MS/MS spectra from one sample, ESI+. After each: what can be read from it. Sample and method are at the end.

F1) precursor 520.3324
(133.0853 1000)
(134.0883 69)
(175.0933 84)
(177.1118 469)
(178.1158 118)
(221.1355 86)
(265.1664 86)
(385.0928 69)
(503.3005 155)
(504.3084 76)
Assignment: Likely undecaethylene glycol, OCCOCCOCCOCCOCCOCCOCCOCCOCCOCCOCCO (C22H46O12, [M+NH4]+). Likely class: Organooxygen compounds. tR 3.8 min.
Assigned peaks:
133.0853 C6H13O3+ from *CCOCCOCCO
221.1355 C10H21O5+ from *CCOCCOCCOCCOCCO
503.3005 C22H47O12+
Structure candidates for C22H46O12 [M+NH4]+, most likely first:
undecaethylene glycol, OCCOCCOCCOCCOCCOCCOCCOCCOCCOCCOCCO: 85%
not listed: 15%

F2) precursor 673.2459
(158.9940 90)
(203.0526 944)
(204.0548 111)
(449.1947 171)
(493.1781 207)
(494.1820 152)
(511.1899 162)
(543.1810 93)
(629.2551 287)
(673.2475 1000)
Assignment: Ion formula probably C32H42NaO14+. tR 3.9 min.
Assigned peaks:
493.1781 C26H30NaO8+
511.1899 C26H32NaO9+
629.2551 C31H42NaO12+
673.2475 precursor
Structure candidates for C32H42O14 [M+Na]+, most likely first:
CC1(C)OC2CC(=O)OCC23C1CC(=O)C1(C)C3CCC(C)(C(OC2OC(CO)C(O)C(O)C2O)c2ccoc2)C12OC2C(=O)O: 40%
not listed: 60%

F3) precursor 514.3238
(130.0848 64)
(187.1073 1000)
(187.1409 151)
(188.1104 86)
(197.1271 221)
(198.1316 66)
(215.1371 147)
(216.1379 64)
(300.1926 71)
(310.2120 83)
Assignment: Ion C24H44N5O7+, likely [M+H]+ of C24H43N5O7; structure open. tR 3.8 min.
Assigned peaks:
130.0848 C6H12NO2+
187.1073 C8H15N2O3+
197.1271 C10H17N2O2+
215.1371 C10H19N2O3+
300.1926 C14H26N3O4+
310.2120 C16H28N3O3+

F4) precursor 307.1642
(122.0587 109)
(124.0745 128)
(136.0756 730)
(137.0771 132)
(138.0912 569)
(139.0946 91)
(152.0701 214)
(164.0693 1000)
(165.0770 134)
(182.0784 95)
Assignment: The ion is C16H23N2O4+. This scan alone may not settle the call. tR 4.0 min.
Assigned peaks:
122.0587 C7H8NO+
124.0745 C7H10NO+
136.0756 C8H10NO+
138.0912 C8H12NO+
152.0701 C8H10NO2+
164.0693 C9H10NO2+

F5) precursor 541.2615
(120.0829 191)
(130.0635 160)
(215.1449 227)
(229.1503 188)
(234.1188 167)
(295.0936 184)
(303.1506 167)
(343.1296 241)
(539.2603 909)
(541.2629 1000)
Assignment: Ion formula probably C22H46KO12+. Another ion of the same compound would help confirm this. tR 3.8 min.

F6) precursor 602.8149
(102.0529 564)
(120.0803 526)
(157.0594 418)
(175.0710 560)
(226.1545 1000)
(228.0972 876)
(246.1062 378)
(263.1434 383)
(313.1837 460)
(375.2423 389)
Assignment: Fragments with one fitting formula: 120.0803 C8H10N+. Often a marker: 120.0803 (phenylalanine immonium); isomers are possible. tR 3.7 min.

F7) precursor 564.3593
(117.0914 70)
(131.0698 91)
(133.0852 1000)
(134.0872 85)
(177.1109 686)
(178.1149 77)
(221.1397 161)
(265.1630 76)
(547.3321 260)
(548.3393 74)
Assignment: Likely dodecaethylene glycol, OCCOCCOCCOCCOCCOCCOCCOCCOCCOCCOCCOCCO (C24H50O13, [M+NH4]+). Likely class: Organooxygen compounds. tR 3.9 min.
Assigned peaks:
117.0914 C6H13O2+
131.0698 C6H11O3+
133.0852 C6H13O3+ from *CCOCCOCCO
265.1630 C12H25O6+ from *CCOCCOCCOCCOCCOCCO
547.3321 C24H51O13+
Structure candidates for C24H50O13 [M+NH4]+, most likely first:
dodecaethylene glycol, OCCOCCOCCOCCOCCOCCOCCOCCOCCOCCOCCOCCO: 80%
not listed: 20%

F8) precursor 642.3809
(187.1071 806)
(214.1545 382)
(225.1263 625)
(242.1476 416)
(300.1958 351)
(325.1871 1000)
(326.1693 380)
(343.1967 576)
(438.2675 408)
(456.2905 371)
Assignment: Ion C29H52N7O9+, likely [M+H]+ of C29H51N7O9; structure open. This scan alone may not settle the call. tR 4.0 min.
Assigned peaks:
187.1071 C8H15N2O3+
214.1545 C10H20N3O2+
225.1263 C16H17O+

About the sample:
The study covers: Homo sapiens, Rattus norvegicus
Mass spectrometer: maXis
Preparation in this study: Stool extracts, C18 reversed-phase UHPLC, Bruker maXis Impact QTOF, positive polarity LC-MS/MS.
Method: C18 RP-UHPLC, positive mode, Bruker maXis Impact
Material: stool
Title: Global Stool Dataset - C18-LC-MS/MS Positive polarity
